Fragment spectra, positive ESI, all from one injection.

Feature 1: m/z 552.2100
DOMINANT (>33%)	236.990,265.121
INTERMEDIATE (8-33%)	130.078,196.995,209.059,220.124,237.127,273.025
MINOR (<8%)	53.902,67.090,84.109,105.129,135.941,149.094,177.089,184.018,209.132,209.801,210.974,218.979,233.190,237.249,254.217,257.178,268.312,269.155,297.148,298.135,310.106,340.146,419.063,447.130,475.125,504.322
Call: Candidate ion formulas, none certain: C25H35N3O9P+ (score 0.20, explains 88%). Elutes at 21.0 min.

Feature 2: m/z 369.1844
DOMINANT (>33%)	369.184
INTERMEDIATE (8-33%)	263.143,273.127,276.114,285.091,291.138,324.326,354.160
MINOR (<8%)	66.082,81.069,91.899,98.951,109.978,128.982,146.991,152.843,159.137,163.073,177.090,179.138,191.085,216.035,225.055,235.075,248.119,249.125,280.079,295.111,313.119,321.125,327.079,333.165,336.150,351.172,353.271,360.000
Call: Likely formula C26H24O2 ([M+H]+, ion C26H25O2+). Estimated probability 0.77. Elutes at 20.2 min.
Peaks: 369.184 = precursor; 354.160 = C25H22O2+•; 336.150 = C25H20O+•; 321.125 = C24H17O+ (C2H8O lost); 295.111 = C22H15O+ (C4H10O lost); 291.138 = C20H19O2+ (C6H6 lost); 285.091 = C20H13O2+ (C6H12 lost); 276.114 = C19H16O2+•; 273.127 = C20H17O+ (C6H8O lost); 263.143 = C19H19O+; 248.119 = C18H16O+•; 235.075 = C16H11O2+; 191.085 = C15H11+; 177.090 = C11H13O2+; 81.069 = C6H9+

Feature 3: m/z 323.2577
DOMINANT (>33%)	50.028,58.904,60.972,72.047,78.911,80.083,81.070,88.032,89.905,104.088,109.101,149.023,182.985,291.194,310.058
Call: Composition C20H35O3+; not identified further. This scan alone may not settle the call. Elutes at 19.8 min.

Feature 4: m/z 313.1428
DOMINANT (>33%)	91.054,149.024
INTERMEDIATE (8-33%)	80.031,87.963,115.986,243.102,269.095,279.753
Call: Tentatively Benzyl butyl phthalate, CCCCOC(=O)c1ccccc1C(=O)OCc1ccccc1 or a related isomer (C19H20O4, [M+H]+). Estimated probability 0.69. Elutes at 19.1 min.
Ranked candidates for C19H20O4 [M+H]+: Benzyl butyl phthalate, CCCCOC(=O)c1ccccc1C(=O)OCc1ccccc1 (0.69); none of these (0.31)
Peaks: 149.024 = C8H5O3+; 91.054 = C7H7+

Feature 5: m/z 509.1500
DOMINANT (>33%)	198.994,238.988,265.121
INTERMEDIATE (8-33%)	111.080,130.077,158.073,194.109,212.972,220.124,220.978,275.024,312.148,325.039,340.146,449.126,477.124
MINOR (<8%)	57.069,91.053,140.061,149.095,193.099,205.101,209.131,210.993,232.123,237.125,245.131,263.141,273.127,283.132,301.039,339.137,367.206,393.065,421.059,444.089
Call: Likely calcium adduct ion: CaC15H32N3O12Na+. Estimated probability 0.51. Elutes at 21.0 min.

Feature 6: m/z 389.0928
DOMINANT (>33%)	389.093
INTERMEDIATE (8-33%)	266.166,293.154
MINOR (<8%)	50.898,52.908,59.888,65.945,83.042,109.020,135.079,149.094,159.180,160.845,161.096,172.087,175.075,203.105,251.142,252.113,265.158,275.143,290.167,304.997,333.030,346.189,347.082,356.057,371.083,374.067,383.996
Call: Neutral losses: H2O to 371.083, C2H2O to 347.082, C4H8 to 333.030. Elutes at 20.5 min.

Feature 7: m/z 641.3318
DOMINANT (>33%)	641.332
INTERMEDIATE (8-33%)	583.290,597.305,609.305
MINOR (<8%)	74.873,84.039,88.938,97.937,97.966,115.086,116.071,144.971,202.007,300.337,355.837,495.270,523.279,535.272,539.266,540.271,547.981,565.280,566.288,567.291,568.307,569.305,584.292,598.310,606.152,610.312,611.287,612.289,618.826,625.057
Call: Neutral losses: CH4O to 609.305. Fragments with one fitting formula: 115.086 C5H11N2O+. Elutes at 20.2 min.

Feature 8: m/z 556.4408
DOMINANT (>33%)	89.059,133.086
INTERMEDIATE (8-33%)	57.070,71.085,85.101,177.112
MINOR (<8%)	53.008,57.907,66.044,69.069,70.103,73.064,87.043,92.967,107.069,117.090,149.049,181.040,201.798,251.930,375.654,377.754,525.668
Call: Tentatively Octaethylene glycol monododecyl ether, CCCCCCCCCCCCOCCOCCOCCOCCOCCOCCOCCOCCO or a related isomer (C28H58O9, [M+NH4]+). Estimated probability 0.53. Elutes at 19.7 min.
Ranked candidates for C28H58O9 [M+NH4]+: Octaethylene glycol monododecyl ether, CCCCCCCCCCCCOCCOCCOCCOCCOCCOCCOCCOCCO (0.53); none of these (0.47)
Peaks: 177.112 = C8H17O4+; 133.086 = C6H13O3+; 117.090 = C6H13O2+; 107.069 = C4H11O3+; 89.059 = C4H9O2+; 87.043 = C4H7O2+; 85.101 = C6H13+; 73.064 = C4H9O+; 71.085 = C5H11+; 57.070 = C4H9+

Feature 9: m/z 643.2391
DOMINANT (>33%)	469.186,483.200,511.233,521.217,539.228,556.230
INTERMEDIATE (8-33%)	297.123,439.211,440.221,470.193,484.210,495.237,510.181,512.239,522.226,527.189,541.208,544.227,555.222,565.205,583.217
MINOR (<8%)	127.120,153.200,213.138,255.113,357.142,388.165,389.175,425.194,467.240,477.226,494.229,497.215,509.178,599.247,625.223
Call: Likely formula C34H34N4O9 ([M+H]+, ion C34H35N4O9+). Estimated probability 0.80. Elutes at 18.7 min.
Peaks: 599.247 = C33H35N4O7+ (CO2 lost); 583.217 = C32H31N4O7+ (C2H4O2 lost); 565.205 = C32H29N4O6+ (C2H6O3 lost); 556.230 = C33H34NO7+ (CHN3O2 lost); 555.222 = C31H31N4O6+ (C3H4O3 lost); 522.226 = C33H32NO5+; 510.181 = C33H24N3O3+; 509.178 = C28H29O9+; 484.210 = C30H30NO5+; 440.221 = C29H30NO3+; 425.194 = C25H29O6+; 357.142 = C19H21N2O5+; 297.123 = C17H17N2O3+

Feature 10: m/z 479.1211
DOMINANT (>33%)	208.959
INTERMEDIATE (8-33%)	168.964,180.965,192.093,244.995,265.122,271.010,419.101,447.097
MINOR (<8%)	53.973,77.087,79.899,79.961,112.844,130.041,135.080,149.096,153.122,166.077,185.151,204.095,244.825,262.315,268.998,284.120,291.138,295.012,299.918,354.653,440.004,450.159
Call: Likely formula C27H27BrO3 ([M+H]+, ion C27H28BrO3+). Estimated probability 0.85. Elutes at 20.4 min.
Peaks: 419.101 = C25H24BrO+ (C2H4O2 lost); 295.012 = C17H12Br+; 271.010 = C15H12Br+; 265.122 = C18H17O2+; 244.995 = C13H10Br+; 208.959 = C9H6BrO+; 192.093 = C15H12+•; 180.965 = C8H6Br+; 168.964 = C7H6Br+; 149.096 = C10H13O+

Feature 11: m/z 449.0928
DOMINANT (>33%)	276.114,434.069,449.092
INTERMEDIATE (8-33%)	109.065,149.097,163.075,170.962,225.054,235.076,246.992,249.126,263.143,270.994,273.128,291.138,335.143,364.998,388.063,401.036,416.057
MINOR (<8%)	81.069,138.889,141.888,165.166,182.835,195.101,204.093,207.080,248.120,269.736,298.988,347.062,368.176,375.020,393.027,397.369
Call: Fragments with one fitting formula: 109.065 C7H9O+. Candidate ion formulas, none certain: C21H22ClN2O5S+ (score 0.27, explains 91%). Elutes at 20.8 min.

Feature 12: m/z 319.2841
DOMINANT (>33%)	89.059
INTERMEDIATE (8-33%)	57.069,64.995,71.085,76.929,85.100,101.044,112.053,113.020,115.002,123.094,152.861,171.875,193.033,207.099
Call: Tentatively Triethylene Glycol Monododecyl Ether, CCCCCCCCCCCCOCCOCCOCCO or a related isomer (C18H38O4, [M+H]+). Estimated probability 0.53. Elutes at 19.9 min.
Ranked candidates for C18H38O4 [M+H]+: Triethylene Glycol Monododecyl Ether, CCCCCCCCCCCCOCCOCCOCCO (0.25); none of these (0.75)
Peaks: 85.100 = C6H13+; 71.085 = C5H11+; 57.069 = C4H9+

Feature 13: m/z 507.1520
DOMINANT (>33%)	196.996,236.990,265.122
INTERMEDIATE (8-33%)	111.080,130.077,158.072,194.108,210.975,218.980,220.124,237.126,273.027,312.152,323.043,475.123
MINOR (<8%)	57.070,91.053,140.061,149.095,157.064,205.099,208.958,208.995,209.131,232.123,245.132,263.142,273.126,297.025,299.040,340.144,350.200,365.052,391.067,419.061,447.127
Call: Likely calcium adduct ion: CaC15H35N2O12S+. Estimated probability 0.63. Elutes at 21.0 min.

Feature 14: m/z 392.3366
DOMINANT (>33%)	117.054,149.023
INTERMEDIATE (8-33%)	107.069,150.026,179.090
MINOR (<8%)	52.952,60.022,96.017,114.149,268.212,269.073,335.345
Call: Fragments with one fitting formula: 117.054 C5H9O3+, 107.069 C4H11O3+. Elutes at 20.4 min.

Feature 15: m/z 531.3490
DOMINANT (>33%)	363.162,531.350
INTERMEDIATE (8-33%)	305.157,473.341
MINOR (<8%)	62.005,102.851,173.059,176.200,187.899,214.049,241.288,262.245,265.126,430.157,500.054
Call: Likely formula C26H52O9 ([M+Na]+, ion C26H52NaO9+). This ion alone may not settle the call. Estimated probability 0.90. Elutes at 19.1 min.
Peaks: 531.350 = precursor; 363.162 = C14H28NaO9+; 305.157 = C12H26NaO7+

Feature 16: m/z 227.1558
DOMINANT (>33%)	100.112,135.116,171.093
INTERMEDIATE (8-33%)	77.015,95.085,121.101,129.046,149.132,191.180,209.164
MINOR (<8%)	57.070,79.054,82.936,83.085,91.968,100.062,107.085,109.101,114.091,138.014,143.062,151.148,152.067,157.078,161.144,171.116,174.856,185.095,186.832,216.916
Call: Tentative composition C14H24Cl+. Estimated probability 0.66. Elutes at 19.9 min.
Peaks: 191.180 = C14H23+ (HCl lost); 171.093 = C10H16Cl+ (C4H8 lost); 157.078 = C9H14Cl+ (C5H10 lost); 149.132 = C11H17+ (C3H7Cl lost); 135.116 = C10H15+ (C4H9Cl lost); 129.046 = C7H10Cl+ (C7H14 lost); 121.101 = C9H13+; 107.085 = C8H11+; 95.085 = C7H11+; 83.085 = C6H11+; 77.015 = C3H6Cl+

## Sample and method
Source given for the study: environmental samples
Mass spectrometer: Q Exactive
Preparation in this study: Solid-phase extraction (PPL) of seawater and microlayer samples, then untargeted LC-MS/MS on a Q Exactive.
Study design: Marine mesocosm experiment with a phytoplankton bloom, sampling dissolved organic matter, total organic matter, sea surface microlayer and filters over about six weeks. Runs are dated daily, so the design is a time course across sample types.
This injection: material: sea surface microlayer; extract: solid-phase extraction (PPL); setting: seaspray mesocosm
Project: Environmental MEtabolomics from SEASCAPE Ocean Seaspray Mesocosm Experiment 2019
